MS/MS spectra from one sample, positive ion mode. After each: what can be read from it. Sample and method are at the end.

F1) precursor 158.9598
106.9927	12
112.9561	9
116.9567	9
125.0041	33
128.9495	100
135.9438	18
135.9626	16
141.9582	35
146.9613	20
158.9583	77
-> Likely inorganic or metal-containing ion. Retention time: 14.3 min.

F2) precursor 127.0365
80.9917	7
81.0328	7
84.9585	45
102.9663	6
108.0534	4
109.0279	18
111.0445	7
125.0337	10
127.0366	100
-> Tentative composition C6H7O3+. Retention time: 14.4 min.

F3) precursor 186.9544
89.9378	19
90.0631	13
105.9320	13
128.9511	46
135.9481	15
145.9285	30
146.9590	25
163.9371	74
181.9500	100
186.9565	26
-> Likely inorganic or metal-containing ion. Retention time: 14.5 min.

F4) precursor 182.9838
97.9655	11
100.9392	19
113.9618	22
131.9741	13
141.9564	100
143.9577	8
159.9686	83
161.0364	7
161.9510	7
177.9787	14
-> Likely inorganic or metal-containing ion. Retention time: 14.6 min.

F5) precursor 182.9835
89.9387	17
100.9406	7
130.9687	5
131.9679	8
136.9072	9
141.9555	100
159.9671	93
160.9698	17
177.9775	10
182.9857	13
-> Likely inorganic or metal-containing ion. Retention time: 14.9 min.

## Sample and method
Acquired on: maXis
Study design: Standards and controls accompanying a study of the metabolome of Belizean sediment. The runs include pure compound standards, a resin blank and sediment extracts made with different solvents.
Sample metadata: method: maXis; material: brefeldin A; run type: standard
Data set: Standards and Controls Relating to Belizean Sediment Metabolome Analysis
